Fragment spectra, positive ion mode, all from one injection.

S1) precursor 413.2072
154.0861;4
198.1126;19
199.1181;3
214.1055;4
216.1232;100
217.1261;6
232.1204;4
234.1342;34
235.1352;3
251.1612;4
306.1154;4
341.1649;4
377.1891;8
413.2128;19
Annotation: Ranked ion formulas (unconfirmed): C23H29N2O5+, score 0.46. Elutes at 1.1 min.

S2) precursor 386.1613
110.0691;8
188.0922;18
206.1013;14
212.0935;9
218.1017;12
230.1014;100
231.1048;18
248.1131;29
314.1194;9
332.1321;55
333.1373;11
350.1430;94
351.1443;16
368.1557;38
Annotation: Precursor loses 2 H2O to 350.1430, 3 H2O to 332.1321. Elutes at 1.4 min.

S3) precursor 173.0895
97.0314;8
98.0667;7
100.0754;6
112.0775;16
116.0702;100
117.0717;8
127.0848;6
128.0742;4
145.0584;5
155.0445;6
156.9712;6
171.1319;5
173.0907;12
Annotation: Small ions: 112.0775 C6H10NO+. Elutes at 1.7 min.

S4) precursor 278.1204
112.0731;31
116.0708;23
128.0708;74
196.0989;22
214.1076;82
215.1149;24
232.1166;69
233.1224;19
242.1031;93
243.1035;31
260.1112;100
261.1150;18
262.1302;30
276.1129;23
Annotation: Ranked ion formulas (unconfirmed): C11H20NO7+, score 0.66. If right, neutral C11H19NO7, [M+H]+. Precursor loses H2O to 260.1112, CH2O2 to 232.1166. Small ions: 116.0708 C5H10NO2+. Elutes at 1.9 min.

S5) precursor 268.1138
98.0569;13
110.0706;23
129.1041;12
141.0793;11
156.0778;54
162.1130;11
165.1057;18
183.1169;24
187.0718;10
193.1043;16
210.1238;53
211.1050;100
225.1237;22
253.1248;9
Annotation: Small ions: 129.1041 C6H13N2O+. Elutes at 1.9 min.

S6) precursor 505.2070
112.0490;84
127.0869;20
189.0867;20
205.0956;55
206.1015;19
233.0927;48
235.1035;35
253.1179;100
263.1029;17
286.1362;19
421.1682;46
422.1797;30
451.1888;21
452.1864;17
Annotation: Small ions: 112.0490 C4H6N3O+. Elutes at 2.3 min.

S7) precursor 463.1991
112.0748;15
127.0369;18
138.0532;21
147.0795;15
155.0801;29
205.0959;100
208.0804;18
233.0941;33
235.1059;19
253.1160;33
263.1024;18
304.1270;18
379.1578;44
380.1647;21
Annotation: Ranked ion formulas (unconfirmed): C25H27N4O5+, score 0.09. Elutes at 2.5 min.

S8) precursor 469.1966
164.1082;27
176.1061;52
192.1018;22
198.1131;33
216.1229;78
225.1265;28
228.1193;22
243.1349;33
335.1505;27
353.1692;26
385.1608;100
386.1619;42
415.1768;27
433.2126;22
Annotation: Ranked ion formulas (unconfirmed): C25H29N2O7+, score 0.12. Elutes at 2.5 min.

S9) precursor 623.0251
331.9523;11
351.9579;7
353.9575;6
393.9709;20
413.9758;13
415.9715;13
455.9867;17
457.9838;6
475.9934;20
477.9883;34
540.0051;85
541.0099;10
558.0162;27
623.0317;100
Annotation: Likely inorganic or metal-containing ion. Elutes at 2.7 min.

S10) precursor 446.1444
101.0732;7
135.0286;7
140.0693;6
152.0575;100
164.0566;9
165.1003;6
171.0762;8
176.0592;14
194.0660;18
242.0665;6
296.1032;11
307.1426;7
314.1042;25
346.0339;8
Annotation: Precursor loses C5H8O4 to 314.1042. Elutes at 3.3 min.

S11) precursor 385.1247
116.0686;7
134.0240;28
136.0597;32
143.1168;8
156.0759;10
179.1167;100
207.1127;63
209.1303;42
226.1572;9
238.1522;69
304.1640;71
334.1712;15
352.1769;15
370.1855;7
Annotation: Tentatively S-adenosylhomocysteine, Nc1ncnc2c1ncn2C1OC(CSCCC(N)C(=O)O)C(O)C1O (C14H20N6O5S, [M+H]+). Elutes at 4.9 min.
Ranked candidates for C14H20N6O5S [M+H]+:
  S-adenosylhomocysteine, Nc1ncnc2c1ncn2C1OC(CSCCC(N)C(=O)O)C(O)C1O, p=70%
  something else, p=30%

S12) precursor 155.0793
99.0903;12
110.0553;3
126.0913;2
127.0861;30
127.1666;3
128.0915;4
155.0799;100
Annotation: Likely Cyclo-prolylglycine, O=C1NCC(=O)N2CCCC12 or a close isomer (C7H10N2O2, [M+H]+). Likely class: Carboxylic acids and derivatives. Elutes at 6.6 min.
Ranked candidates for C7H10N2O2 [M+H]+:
  Cyclo-prolylglycine, O=C1NCC(=O)N2CCCC12, p=83%
  1-prop-2-enylpiperazine-2,5-dione, C=CCN1CC(=O)NCC1=O, p=4%
  something else, p=13%

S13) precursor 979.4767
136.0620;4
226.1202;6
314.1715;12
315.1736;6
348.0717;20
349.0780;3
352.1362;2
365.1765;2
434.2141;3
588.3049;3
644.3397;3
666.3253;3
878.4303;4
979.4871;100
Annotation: Tentative composition C45H68N10NaO13+. Another ion of the same compound would help confirm this. Elutes at 9.0 min.

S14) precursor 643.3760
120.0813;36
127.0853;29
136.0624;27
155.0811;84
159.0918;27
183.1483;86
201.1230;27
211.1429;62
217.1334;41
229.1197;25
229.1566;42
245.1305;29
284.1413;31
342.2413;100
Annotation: Tentative composition C33H51N6O7+. This scan alone may not settle the call. Elutes at 9.1 min.

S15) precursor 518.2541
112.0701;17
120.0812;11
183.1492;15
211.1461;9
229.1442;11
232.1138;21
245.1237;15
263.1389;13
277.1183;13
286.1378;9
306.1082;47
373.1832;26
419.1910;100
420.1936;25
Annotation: C23H37N5NaO7+; most likely C23H37N5O7 as [M+Na]+. No structure assigned. This scan alone may not settle the call. Elutes at 9.2 min.

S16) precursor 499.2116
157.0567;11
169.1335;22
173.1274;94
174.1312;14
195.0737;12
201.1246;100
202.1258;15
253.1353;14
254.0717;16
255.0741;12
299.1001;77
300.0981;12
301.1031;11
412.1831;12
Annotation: No confident match or formula. Elutes at 9.5 min.

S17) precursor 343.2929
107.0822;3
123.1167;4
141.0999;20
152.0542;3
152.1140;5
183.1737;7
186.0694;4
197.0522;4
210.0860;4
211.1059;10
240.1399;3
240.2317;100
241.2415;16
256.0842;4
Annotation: Tentative composition C19H39N2O3+. Elutes at 10.1 min.

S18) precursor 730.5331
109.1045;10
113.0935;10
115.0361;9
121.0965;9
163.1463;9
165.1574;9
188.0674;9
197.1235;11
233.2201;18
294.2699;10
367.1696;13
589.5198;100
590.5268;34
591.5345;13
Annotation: Tentative composition C40H77NO8P+. Elutes at 10.3 min.

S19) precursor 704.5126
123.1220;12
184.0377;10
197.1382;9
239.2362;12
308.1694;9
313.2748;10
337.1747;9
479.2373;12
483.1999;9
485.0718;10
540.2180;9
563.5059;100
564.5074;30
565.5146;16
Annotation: No annotation. Elutes at 10.4 min.

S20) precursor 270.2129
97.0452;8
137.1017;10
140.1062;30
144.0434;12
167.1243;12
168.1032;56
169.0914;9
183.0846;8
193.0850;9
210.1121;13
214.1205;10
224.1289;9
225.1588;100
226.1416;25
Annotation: No confident match or formula. Elutes at 12.6 min.

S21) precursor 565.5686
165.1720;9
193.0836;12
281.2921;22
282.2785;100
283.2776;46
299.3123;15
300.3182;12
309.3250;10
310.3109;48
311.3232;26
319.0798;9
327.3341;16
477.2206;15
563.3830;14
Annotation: Tentative composition C36H73N2O2+. Elutes at 12.7 min.
Ranked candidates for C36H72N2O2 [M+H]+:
  N-[2-(hexadecanoylamino)ethyl]octadecanamide, CCCCCCCCCCCCCCCCCC(=O)NCCNC(=O)CCCCCCCCCCCCCCC, p=22%
  N-[4-(hexadecanoylamino)butyl]hexadecanamide, CCCCCCCCCCCCCCCC(=O)NCCCCNC(=O)CCCCCCCCCCCCCCC, p=5%
  something else, p=73%

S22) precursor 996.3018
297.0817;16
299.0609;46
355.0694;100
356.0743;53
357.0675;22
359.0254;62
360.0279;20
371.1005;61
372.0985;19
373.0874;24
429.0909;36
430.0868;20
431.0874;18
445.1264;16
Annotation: Likely siloxane background ion. This scan alone may not settle the call. Elutes at 13.2 min.

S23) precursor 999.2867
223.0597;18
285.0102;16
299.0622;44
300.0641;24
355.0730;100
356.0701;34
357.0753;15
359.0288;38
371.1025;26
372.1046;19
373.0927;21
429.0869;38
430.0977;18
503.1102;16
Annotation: Likely siloxane background ion. Elutes at 13.6 min.

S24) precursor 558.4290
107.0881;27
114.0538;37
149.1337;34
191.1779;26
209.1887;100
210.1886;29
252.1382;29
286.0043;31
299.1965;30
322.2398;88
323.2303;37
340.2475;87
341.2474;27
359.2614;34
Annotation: Small ions: 149.1337 C11H17+. Elutes at 13.6 min.

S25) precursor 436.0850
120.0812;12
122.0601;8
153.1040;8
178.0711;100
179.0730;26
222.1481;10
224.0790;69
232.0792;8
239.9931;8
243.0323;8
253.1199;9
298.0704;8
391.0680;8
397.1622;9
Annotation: Ranked ion formulas (unconfirmed): C19H18NO11+, score 0.19. Small ions: 153.1040 C8H13N2O+. Elutes at 14.8 min.

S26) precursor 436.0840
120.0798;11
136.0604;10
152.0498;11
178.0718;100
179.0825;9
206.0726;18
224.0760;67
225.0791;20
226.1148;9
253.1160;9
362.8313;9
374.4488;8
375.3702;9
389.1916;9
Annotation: Tentatively CC(Nc1nc2c(ncn2C2OC(COP(=O)(O)O)C(O)C2O)c(=O)[nH]1)C(=O)O or a related isomer (C13H18N5O10P, [M+H]+). Elutes at 15.4 min.
Ranked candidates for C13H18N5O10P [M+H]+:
  CC(Nc1nc2c(ncn2C2OC(COP(=O)(O)O)C(O)C2O)c(=O)[nH]1)C(=O)O, p=45%
  something else, p=55%

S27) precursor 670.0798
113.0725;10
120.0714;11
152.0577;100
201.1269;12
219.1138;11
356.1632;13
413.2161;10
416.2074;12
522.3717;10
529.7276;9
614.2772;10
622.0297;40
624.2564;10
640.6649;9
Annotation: Small ions: 113.0725 C5H9N2O+. Elutes at 15.7 min.

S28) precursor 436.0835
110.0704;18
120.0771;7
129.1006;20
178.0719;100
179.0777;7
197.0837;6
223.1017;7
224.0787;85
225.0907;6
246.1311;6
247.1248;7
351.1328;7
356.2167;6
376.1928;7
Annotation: Tentatively CC(Nc1nc2c(ncn2C2OC(COP(=O)(O)O)C(O)C2O)c(=O)[nH]1)C(=O)O or a related isomer (C13H18N5O10P, [M+H]+). Elutes at 15.8 min.
Ranked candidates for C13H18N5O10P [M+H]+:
  CC(Nc1nc2c(ncn2C2OC(COP(=O)(O)O)C(O)C2O)c(=O)[nH]1)C(=O)O, p=45%
  CC(Nc1nc2c(ncn2C2OC(COP(=O)(O)O)C(O)C2O)c(=O)[nH]1)OC=O, p=4%
  something else, p=51%

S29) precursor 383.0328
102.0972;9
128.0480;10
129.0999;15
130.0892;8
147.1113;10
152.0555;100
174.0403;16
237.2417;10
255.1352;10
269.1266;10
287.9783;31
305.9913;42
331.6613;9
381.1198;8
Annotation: Small ions: 147.1113 C6H15N2O2+. Elutes at 16.2 min.

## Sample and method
Source given for the study: Colostethus panamansis
Instrument: maXis
Study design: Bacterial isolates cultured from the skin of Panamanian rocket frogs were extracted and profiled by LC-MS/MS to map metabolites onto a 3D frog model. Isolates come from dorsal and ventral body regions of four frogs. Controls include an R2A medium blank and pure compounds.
Extract: ethyl acetate
Medium: R2A broth
Setting: ventral skin
Title: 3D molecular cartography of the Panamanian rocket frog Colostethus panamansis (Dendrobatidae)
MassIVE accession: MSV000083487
